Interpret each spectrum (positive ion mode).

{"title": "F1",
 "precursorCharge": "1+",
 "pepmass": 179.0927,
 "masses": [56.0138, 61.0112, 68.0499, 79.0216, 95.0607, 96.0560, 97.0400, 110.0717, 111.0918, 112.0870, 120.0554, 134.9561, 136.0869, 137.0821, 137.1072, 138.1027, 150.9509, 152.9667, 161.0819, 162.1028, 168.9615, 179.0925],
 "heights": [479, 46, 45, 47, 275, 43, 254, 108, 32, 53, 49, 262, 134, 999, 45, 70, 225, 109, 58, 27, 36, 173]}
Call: Small ions: 161.0819 C8H9N4+, 137.0821 C6H9N4+, 136.0869 C7H10N3+, 112.0870 C5H10N3+, 110.0717 C5H8N3+, 97.0400 C4H5N2O+, 95.0607 C5H7N2+. Formula: undetermined. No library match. Retention 50 s.

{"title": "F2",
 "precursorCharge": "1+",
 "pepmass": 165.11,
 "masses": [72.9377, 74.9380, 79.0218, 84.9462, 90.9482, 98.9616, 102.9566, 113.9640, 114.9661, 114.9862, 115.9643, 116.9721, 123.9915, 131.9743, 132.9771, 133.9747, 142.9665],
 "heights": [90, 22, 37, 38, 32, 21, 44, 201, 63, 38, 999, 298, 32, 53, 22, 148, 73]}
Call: Reads as inorganic or metal-containing ion. Confidence 0.80. Retention 50 s.

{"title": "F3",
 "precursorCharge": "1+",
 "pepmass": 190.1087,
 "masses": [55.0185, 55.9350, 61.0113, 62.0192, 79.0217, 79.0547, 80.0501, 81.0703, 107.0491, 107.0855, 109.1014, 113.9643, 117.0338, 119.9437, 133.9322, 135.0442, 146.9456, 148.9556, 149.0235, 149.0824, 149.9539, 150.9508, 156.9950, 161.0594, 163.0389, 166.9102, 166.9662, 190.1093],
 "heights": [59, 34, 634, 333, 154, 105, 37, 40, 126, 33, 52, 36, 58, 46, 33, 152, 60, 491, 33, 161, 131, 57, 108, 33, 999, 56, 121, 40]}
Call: Small ions: 149.0824 C7H9N4+. Formula: undetermined. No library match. Retention 50 s.

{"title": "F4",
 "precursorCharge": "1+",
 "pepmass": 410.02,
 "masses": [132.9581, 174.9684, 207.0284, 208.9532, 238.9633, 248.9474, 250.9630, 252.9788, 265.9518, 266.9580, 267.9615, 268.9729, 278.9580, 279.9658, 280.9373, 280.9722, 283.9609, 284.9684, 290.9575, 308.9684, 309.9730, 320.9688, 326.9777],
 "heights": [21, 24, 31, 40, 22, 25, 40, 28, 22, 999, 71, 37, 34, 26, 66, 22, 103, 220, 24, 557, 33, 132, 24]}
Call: Reads as inorganic or metal-containing ion. Confidence 0.80. Retention 50 s.

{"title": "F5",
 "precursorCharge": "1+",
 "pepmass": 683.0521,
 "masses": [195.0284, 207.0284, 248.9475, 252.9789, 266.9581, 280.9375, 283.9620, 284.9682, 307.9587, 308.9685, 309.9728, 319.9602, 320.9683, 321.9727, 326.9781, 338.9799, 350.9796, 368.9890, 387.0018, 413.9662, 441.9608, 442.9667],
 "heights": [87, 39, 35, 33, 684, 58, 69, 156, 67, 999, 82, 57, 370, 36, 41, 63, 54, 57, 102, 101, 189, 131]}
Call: Reads as inorganic or metal-containing ion. Confidence 0.80. Retention 51 s.

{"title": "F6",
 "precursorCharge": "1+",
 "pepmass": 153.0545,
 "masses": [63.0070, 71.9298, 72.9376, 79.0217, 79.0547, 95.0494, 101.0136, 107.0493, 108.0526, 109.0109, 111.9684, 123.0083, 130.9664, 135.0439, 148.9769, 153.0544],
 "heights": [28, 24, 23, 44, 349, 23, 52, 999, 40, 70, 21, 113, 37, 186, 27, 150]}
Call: Small ions: 107.0493 C7H7O+, 79.0547 C6H7+. Formula: undetermined. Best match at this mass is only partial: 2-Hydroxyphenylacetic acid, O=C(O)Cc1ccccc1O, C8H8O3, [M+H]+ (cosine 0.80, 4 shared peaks). Retention 52 s.

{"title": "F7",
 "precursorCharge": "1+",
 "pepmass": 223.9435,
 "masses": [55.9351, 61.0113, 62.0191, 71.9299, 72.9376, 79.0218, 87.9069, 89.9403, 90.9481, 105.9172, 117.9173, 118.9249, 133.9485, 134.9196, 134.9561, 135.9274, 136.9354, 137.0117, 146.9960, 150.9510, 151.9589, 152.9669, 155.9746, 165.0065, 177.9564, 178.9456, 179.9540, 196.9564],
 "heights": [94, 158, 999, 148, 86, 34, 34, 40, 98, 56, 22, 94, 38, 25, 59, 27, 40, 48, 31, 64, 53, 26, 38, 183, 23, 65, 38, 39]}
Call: Reads as inorganic or metal-containing ion. Confidence 0.80. Retention 52 s.

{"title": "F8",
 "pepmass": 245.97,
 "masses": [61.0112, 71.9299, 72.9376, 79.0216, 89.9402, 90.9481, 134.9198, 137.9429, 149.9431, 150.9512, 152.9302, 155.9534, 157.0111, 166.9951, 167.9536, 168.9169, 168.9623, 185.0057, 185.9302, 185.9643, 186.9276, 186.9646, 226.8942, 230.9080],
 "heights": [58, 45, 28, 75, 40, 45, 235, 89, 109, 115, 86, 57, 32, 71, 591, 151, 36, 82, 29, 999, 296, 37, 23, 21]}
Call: Reads as inorganic or metal-containing ion. Confidence 0.80. Retention 53 s.

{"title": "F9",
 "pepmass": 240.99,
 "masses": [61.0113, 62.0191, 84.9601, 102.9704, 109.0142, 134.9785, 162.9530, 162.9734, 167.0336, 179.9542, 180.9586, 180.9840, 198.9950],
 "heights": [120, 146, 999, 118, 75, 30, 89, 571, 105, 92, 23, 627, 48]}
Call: Reads as inorganic or metal-containing ion. This scan alone may not settle the call. Confidence 0.78. Retention 53 s.

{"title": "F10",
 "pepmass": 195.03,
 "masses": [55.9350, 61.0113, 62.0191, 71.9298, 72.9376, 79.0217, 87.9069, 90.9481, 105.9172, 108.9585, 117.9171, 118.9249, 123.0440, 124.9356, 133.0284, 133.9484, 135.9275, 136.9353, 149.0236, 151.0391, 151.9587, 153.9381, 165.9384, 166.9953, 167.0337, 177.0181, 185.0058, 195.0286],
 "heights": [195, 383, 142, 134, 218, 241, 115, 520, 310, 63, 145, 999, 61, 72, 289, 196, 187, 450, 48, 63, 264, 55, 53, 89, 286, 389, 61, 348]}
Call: Reads as inorganic or metal-containing ion. Confidence 0.80. Retention 53 s.

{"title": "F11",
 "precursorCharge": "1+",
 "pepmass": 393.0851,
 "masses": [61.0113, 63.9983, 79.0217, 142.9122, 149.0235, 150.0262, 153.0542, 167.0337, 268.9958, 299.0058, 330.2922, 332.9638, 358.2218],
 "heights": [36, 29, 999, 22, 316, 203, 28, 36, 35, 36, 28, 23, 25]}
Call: Formula: undetermined. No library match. Retention 53 s.

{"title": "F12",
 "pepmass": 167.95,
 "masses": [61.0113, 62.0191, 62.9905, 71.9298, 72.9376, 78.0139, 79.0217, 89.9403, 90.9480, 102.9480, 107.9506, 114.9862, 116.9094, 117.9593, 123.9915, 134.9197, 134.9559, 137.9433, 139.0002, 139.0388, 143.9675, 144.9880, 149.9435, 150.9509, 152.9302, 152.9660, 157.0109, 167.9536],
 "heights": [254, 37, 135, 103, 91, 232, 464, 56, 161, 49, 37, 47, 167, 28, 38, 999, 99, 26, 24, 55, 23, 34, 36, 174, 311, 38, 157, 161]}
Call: Reads as inorganic or metal-containing ion. Confidence 0.80. Retention 53 s.

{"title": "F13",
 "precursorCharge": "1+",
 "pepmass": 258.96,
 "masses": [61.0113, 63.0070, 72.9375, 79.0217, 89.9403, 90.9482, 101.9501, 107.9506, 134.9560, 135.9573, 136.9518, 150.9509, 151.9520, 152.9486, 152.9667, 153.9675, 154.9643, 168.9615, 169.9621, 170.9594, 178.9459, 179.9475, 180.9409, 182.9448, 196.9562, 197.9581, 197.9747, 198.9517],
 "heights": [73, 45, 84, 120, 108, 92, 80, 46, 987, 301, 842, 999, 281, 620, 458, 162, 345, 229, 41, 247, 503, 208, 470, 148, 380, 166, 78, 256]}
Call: Reads as inorganic or metal-containing ion. Confidence 0.80. Retention 54 s.

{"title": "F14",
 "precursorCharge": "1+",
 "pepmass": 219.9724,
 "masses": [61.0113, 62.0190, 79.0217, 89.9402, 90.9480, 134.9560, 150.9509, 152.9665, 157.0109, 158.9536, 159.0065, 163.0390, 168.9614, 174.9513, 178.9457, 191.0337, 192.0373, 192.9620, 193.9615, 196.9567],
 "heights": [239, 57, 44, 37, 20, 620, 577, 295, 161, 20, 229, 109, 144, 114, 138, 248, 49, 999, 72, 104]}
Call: Reads as inorganic or metal-containing ion. Confidence 0.80. Retention 54 s.

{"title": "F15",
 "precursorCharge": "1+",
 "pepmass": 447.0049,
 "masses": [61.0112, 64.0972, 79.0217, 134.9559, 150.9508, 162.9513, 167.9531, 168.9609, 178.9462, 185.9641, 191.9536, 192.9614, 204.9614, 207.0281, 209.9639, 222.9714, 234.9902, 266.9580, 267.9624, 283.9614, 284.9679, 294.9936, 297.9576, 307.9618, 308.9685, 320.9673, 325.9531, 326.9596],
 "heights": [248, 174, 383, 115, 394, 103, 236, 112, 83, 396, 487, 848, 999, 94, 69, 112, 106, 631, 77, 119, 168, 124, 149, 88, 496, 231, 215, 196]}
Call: Reads as inorganic or metal-containing ion. Confidence 0.80. Retention 55 s.

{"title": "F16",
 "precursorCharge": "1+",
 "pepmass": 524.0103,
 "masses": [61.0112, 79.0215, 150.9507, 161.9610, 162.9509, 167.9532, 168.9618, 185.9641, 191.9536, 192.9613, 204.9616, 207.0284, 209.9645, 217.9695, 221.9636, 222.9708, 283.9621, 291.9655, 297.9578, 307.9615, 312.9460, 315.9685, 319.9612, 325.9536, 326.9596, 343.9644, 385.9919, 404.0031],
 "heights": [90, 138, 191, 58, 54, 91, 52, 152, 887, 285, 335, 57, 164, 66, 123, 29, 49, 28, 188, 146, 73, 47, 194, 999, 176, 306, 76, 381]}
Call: Reads as inorganic or metal-containing ion. Confidence 0.80. Retention 55 s.

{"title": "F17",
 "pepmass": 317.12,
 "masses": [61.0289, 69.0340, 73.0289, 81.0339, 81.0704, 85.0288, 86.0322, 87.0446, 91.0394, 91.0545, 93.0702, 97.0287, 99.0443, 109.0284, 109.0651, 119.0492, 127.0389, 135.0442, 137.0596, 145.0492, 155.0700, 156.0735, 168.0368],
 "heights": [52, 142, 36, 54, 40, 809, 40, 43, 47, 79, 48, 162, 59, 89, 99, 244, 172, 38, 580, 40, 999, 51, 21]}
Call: Small ions: 155.0700 C8H11O3+, 127.0389 C6H7O3+, 109.0651 C7H9O+, 109.0284 C6H5O2+, 99.0443 C5H7O2+, 97.0287 C5H5O2+, 91.0545 C7H7+, 85.0288 C4H5O2+, 81.0339 C5H5O+, 69.0340 C4H5O+, 61.0289 C2H5O2+. Formula: undetermined. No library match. Retention 56 s.

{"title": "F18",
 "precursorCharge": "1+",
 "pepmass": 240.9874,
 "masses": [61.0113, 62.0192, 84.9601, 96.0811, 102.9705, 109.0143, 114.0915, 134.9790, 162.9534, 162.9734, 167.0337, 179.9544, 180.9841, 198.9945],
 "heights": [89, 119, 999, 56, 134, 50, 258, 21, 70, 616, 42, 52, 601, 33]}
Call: Reads as inorganic or metal-containing ion. Confidence 0.80. Retention 57 s.

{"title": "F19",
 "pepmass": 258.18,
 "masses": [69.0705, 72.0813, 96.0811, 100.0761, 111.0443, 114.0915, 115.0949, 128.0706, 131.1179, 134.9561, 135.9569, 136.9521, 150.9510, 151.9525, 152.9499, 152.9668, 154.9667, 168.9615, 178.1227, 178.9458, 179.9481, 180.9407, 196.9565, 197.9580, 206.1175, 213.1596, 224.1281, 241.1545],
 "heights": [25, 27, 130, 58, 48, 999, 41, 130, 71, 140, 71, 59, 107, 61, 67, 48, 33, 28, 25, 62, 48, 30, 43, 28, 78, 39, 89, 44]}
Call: Small ions: 131.1179 C6H15N2O+, 128.0706 C6H10NO2+, 114.0915 C6H12NO+, 100.0761 C5H10NO+, 96.0811 C6H10N+. Formula: undetermined. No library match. Retention 57 s.

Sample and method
Source: Euphorbiaceae
Acquired on: Q-Exactive Plus
Preparation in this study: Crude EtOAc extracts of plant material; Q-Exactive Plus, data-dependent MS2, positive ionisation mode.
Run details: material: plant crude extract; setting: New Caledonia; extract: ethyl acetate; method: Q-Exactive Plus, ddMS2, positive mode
Project: New Caledonian Euphorbiaceae part1
Accession: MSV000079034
